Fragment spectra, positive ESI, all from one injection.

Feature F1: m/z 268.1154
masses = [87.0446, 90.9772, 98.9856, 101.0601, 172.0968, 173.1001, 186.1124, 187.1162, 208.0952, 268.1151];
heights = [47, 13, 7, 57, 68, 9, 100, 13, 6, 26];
label = ["C4H7O2+", "", "", "C5H9O2+", "C8H14NO3+ loss of C3H5NaO2", "", "C9H16NO3+ loss of C2H3NaO2", "", "C9H15NNaO3+ loss of C2H4O2", "C11H19NNaO5+ (precursor)"]
Annotation: Likely formula C11H19NO5 ([M+Na]+, ion C11H19NNaO5+). Likely class: Carboxylic acids and derivatives. Another ion of the same compound would help confirm this. Observed at 425 s.

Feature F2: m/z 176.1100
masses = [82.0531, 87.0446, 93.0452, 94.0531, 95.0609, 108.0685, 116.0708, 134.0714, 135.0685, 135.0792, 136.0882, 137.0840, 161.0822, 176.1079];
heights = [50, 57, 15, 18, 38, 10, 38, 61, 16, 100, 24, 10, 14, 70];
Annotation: Unassigned. Observed at 418 s.

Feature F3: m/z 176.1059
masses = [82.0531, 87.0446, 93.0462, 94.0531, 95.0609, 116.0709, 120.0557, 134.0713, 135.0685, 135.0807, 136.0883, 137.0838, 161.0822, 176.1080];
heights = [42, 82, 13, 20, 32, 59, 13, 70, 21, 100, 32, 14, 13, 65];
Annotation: Tentative composition C11H14NO+. Observed at 424 s.

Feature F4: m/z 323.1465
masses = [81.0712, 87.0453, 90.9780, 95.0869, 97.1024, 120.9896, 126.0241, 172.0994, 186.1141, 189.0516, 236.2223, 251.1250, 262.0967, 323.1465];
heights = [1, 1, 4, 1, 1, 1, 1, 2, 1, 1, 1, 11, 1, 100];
label = ["C6H9+", "C4H7O2+", "", "C7H11+", "C7H13+", "C4H2NaO3+", "", "", "", "C9H10NaO3+", "", "C12H20NaO4+ loss of C3H4O2", "", "C15H24NaO6+ (precursor)"]
Annotation: Likely formula C15H24O6 ([M+Na]+, ion C15H24NaO6+). Observed at 453 s.
Candidates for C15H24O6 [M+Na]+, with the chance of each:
2-[2-(2-prop-2-enoyloxypropoxy)propoxy]propyl prop-2-enoate, C=CC(=O)OCC(C)OCC(C)OCC(C)OC(=O)C=C: 17%
3-[3-(3-prop-2-enoyloxypropoxy)propoxy]propyl prop-2-enoate, C=CC(=O)OCCCOCCCOCCCOC(=O)C=C: 5%
C=CC(=O)OCCOC(=O)CCCCCCCCC(=O)O (in silico): 5%
8-oxo-8-(4-prop-2-enoyloxybutoxy)octanoic acid, C=CC(=O)OCCCCOC(=O)CCCCCCC(=O)O: 4%
C=CC(=O)OC(C)COCC(C)OCC(C)OC(=O)C=C: 4%
not listed: 65%

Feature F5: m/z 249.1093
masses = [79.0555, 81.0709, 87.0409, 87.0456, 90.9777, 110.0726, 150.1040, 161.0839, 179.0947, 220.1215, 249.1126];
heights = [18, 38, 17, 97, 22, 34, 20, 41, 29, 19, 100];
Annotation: By mass alone: 81.0709 C6H9+, 79.0555 C6H7+. Observed at 428 s.

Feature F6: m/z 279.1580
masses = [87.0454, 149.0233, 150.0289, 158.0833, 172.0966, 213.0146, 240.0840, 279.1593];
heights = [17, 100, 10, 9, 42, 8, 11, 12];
label = ["C4H7O2+", "C8H5O3+", "", "", "", "", "", "C16H23O4+ (precursor)"]
Annotation: Likely formula C16H22O4 ([M+H]+, ion C16H23O4+). Likely class: Benzene and substituted derivatives. Observed at 436 s.
Candidates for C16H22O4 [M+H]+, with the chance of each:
Dibutyl phthalate, CCCCOC(=O)c1ccccc1C(=O)OCCCC: 26%
Diisobutyl phthalate, CC(C)COC(=O)c1ccccc1C(=O)OCC(C)C: 3%
not listed: 71%

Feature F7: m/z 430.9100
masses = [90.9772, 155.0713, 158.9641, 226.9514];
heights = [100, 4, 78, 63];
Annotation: Reads as inorganic or metal-containing ion. Observed at 420 s.

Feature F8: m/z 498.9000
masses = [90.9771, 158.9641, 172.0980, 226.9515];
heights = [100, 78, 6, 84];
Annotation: Likely salt cluster ion: C7H3O10F6Na6+. Observed at 434 s.

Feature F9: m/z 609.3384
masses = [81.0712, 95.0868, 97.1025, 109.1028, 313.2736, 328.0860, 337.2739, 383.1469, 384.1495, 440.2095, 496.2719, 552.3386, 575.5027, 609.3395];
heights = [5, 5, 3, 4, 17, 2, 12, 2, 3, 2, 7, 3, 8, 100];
label = ["", "C7H11+", "C7H13+", "", "C19H37O3+", "", "", "C20H24NaO6+", "", "", "", "", "", "C34H50NaO8+ (precursor)"]
Annotation: Tentative composition C34H50NaO8+. A better scan would help confirm this. Observed at 416 s.

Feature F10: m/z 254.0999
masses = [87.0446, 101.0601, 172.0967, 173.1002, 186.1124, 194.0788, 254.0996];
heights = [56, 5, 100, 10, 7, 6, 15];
label = ["C4H7O2+", "C5H9O2+", "C8H14NO3+ loss of C2H3NaO2", "", "C9H16NO3+ loss of CHNaO2", "C8H13NNaO3+ loss of C2H4O2", "C10H17NNaO5+ (precursor)"]
Annotation: Tentatively 2-[acetyl(2-acetyloxyethyl)amino]ethyl acetate, CC(=O)OCCN(CCOC(C)=O)C(C)=O (C10H17NO5, [M+Na]+). Likely class: Carboxylic acids and derivatives. Observed at 420 s.
Candidates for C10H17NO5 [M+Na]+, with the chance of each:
2-[acetyl(2-acetyloxyethyl)amino]ethyl acetate, CC(=O)OCCN(CCOC(C)=O)C(C)=O: 65%
not listed: 35%

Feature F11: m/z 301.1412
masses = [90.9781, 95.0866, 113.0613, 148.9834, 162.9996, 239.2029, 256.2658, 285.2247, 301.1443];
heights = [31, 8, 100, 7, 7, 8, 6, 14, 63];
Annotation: Tentative composition C16H22NaO4+. Another ion of the same compound would help confirm this. Observed at 419 s.

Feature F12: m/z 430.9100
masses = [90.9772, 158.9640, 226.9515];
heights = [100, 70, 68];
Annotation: Reads as inorganic or metal-containing ion. Observed at 441 s.

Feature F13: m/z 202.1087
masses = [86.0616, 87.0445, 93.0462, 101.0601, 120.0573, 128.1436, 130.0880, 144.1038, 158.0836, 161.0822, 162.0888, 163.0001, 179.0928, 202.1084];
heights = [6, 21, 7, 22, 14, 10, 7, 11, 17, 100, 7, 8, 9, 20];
label = ["", "", "", "", "", "", "", "", "", "C8H9N4+ loss of C2H3N", "", "", "", "C10H12N5+ (precursor)"]
Annotation: The ion is C10H12N5+. A better scan would help confirm this. Observed at 425 s.

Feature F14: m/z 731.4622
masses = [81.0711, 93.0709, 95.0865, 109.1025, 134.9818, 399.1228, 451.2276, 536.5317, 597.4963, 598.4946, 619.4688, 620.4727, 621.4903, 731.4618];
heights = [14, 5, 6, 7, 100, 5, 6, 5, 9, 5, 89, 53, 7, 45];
label = ["C6H9+", "C7H9+", "C7H11+", "C8H13+", "CH5NaO4P+", "", "C24H36O6P+", "", "", "", "", "", "C39H66NaO4+", "C40H69NaO8P+ (precursor)"]
Annotation: Likely formula C40H69O8P ([M+Na]+, ion C40H69NaO8P+). Likely class: Glycerophospholipids. Observed at 439 s.
Candidates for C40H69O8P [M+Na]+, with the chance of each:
CCC=CCC=CCC=CCCCCCCCC(=O)OC(COC(=O)CCCCCCCC=CCC=CCCCCC)COP(=O)(O)OC: 30%
CCC=CCC=CCC=CCCCCCCCCCC(=O)OC(COC(=O)CCCCCCCC=CCC=CCCC)COP(=O)(O)OC: 7%
not listed: 63%

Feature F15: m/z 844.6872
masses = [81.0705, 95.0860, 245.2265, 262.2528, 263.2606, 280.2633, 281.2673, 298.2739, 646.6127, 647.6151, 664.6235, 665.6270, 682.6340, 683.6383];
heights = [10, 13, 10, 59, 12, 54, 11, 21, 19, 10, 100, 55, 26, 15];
label = ["C6H9+", "C7H11+", "C18H29+", "C18H32N+", "", "C18H34NO+", "", "C18H36NO2+", "C42H80NO3+", "C46H79O+", "C42H82NO4+", "C46H81O2+", "C42H84NO5+", "C46H83O3+"]
Annotation: A weak lead: HexCer 42:1;O4, C48H93NO10, [M+H]+. Observed at 454 s.

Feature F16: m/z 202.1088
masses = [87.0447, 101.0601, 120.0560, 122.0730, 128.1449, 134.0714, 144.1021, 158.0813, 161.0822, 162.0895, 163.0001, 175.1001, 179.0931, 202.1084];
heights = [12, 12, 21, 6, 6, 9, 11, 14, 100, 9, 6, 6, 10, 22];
label = ["", "", "C6H6N3+ loss of C4H6N2", "", "", "C7H8N3+ loss of C3H4N2", "", "", "C8H9N4+ loss of C2H3N", "", "", "", "", "C10H12N5+ (precursor)"]
Annotation: The ion is C10H12N5+. A better scan would help confirm this. Observed at 456 s.

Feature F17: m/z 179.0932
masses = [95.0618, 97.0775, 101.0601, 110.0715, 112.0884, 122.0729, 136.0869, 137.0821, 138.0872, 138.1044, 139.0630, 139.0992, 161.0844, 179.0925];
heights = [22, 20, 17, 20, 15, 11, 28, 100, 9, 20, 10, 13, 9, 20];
label = ["", "", "", "C5H8N3+ loss of C3H3NO", "", "", "C7H10N3+ loss of HNCO", "C6H9N4+ loss of C2H2O", "", "", "", "", "", "C8H11N4O+ (precursor)"]
Annotation: Tentative composition C8H11N4O+. This spectrum alone may not be enough to confirm it. Observed at 434 s.

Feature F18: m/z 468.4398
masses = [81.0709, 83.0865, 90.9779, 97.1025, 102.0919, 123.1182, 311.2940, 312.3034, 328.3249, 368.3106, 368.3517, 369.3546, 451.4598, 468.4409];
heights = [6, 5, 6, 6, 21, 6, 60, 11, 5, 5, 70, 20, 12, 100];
label = ["C6H9+", "C6H11+", "", "C7H13+", "C5H12NO+", "C9H15+", "C20H39O2+", "", "", "", "C23H46NO2+", "", "", "C29H58NO3+ (precursor)"]
Annotation: Tentatively CCCCCCCCCCCCCCCCCC(=O)OCCN1C(C)(C)CC(O)CC1(C)C or a related isomer (C29H57NO3, [M+H]+). Likely class: Fatty Acyls. Observed at 418 s.
Candidates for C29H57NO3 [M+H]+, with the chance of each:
CCCCCCCCCCCCCCCCCC(=O)OCCN1C(C)(C)CC(O)CC1(C)C: 59%
not listed: 41%

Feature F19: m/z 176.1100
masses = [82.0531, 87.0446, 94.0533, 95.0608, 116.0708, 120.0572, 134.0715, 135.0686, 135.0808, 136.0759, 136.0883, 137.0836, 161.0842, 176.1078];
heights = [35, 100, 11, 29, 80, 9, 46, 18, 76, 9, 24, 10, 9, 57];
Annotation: Not annotated. Observed at 443 s.

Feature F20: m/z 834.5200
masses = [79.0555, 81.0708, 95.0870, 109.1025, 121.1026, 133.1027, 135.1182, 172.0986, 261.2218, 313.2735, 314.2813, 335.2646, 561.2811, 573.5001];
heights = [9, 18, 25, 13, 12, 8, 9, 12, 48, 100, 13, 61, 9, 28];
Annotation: By mass alone: 135.1182 C10H15+, 133.1027 C10H13+, 121.1026 C9H13+, 109.1025 C8H13+, 81.0708 C6H9+, 79.0555 C6H7+. Observed at 428 s.

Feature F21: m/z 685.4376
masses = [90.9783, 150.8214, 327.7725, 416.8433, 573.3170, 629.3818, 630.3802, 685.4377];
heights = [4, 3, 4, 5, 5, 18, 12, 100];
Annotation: The ion is C42H63NaO4P+. Another ion of the same compound would help confirm this. Observed at 452 s.

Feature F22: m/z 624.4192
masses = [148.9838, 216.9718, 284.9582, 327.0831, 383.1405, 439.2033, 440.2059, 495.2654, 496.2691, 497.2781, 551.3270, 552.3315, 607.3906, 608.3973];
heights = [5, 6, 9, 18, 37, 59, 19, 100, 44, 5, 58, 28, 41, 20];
label = ["", "", "", "", "C22H24O4P+", "C26H32O4P+", "", "C30H40O4P+", "", "", "C34H48O4P+ loss of C4H11N", "", "C38H56O4P+ loss of NH3", "C38H57O4P+•"]
Annotation: Tentative composition C38H59NO4P+. Observed at 417 s.
Candidates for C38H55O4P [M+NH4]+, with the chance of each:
CC(C)(C)c1ccc(OP(=O)(Oc2ccc(C(C)(C)C)cc2C(C)(C)C)Oc2ccc(C(C)(C)C)cc2C(C)(C)C)cc1 (in silico): 17%
not listed: 83%

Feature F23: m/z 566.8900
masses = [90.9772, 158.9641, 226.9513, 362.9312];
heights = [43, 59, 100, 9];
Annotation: Reads as inorganic or metal-containing ion. Observed at 444 s.

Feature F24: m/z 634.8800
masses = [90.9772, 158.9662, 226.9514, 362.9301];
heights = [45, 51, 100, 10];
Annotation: Reads as inorganic or metal-containing ion. Observed at 440 s.

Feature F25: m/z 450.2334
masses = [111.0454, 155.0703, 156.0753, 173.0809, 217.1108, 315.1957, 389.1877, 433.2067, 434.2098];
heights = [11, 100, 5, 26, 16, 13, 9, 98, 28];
label = ["C6H7O2+", "C8H11O3+", "", "C8H13O4+", "C13H15NO2+•", "", "", "C20H33O10+ loss of NH3", ""]
Annotation: [M+NH4]+ of C20H32O10, probably 1,4,7,14,17,20-hexaoxacyclohexacosane-8,13,21,26-tetrone, O=C1CCCCC(=O)OCCOCCOC(=O)CCCCC(=O)OCCOCCO1. Likely class: Carboxylic acids and derivatives. Observed at 448 s.
Candidates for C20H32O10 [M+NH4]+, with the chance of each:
1,4,7,14,17,20-hexaoxacyclohexacosane-8,13,21,26-tetrone, O=C1CCCCC(=O)OCCOCCOC(=O)CCCCC(=O)OCCOCCO1: 73%
not listed: 27%

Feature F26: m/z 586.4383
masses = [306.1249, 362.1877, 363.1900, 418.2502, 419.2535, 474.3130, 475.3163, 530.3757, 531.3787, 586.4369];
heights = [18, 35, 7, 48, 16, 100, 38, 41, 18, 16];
label = ["C16H21NO3P+", "C20H29NO3P+", "", "C24H37NO3P+", "", "C28H45NO3P+", "", "C32H53NO3P+ loss of C4H8", "", "C36H61NO3P+ (precursor)"]
Annotation: Likely formula C36H60NO3P ([M+H]+, ion C36H61NO3P+). Likely class: Benzene and substituted derivatives. Observed at 430 s.
Candidates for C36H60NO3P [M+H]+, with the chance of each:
CCCCN(CCCC)P(=O)(Oc1ccc(C(C)(C)C)cc1C(C)(C)C)Oc1ccc(C(C)(C)C)cc1C(C)(C)C (in silico): 11%
CC(C)(C)c1cc(C(C)(C)C)c(OP(N)(=O)Oc2c(C(C)(C)C)cc(C(C)(C)C)cc2C(C)(C)C)c(C(C)(C)C)c1 (in silico): 3%
not listed: 86%

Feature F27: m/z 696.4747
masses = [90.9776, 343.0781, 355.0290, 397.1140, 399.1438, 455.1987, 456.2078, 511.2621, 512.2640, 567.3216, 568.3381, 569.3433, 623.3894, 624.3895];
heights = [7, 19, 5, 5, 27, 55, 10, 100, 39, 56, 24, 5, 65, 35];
label = ["", "", "", "", "", "C26H32O5P+", "", "C30H40O5P+", "", "C34H48O5P+", "", "", "C38H56O5P+ loss of C4H11N", ""]
Annotation: Tentative composition C42H67NO5P+. Another ion of the same compound would help confirm this. Observed at 440 s.

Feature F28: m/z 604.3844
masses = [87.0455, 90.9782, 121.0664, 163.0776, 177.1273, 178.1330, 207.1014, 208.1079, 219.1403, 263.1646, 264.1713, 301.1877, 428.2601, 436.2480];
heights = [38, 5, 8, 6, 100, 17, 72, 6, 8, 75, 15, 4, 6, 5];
label = ["", "", "", "", "C12H17O+ (piece *Cc1cc(C)c(O)c(C(C)(C)C)c1)", "", "C12H15O3+", "", "", "C16H23O3+ (piece *CCOC(=O)CCc1cc(C)c(O)c(C(C)(C)C)c1)", "C16H24O3+•", "", "", ""]
Annotation: [M+NH4]+ of C34H50O8, probably Cc1cc(CCC(=O)OCCOCCOCCOC(=O)CCc2cc(C)c(O)c(C(C)(C)C)c2)cc(C(C)(C)C)c1O. Likely class: Benzene and substituted derivatives. Observed at 446 s.
Candidates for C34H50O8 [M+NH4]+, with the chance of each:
Cc1cc(CCC(=O)OCCOCCOCCOC(=O)CCc2cc(C)c(O)c(C(C)(C)C)c2)cc(C(C)(C)C)c1O: 85%
not listed: 15%

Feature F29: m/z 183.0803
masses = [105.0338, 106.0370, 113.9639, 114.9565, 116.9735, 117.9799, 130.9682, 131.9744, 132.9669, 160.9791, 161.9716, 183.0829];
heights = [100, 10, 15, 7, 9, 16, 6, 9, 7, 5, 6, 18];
label = ["C7H5O+ loss of C6H6", "", "", "", "", "", "", "", "", "", "", "C13H11O+ (precursor)"]
Annotation: Likely Benzophenone, O=C(c1ccccc1)c1ccccc1 or a close isomer (C13H10O, [M+H]+). Likely class: Benzene and substituted derivatives. Observed at 434 s.
Candidates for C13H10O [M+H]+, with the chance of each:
Benzophenone, O=C(c1ccccc1)c1ccccc1: 39%
not listed: 61%

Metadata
Instrument: Q-Exactive
Run type: blank
Method: Q-Exactive LC-MS/MS
Study: 3D-Maize I
Tags: Maize, Metabolomics, LC-MS/MS
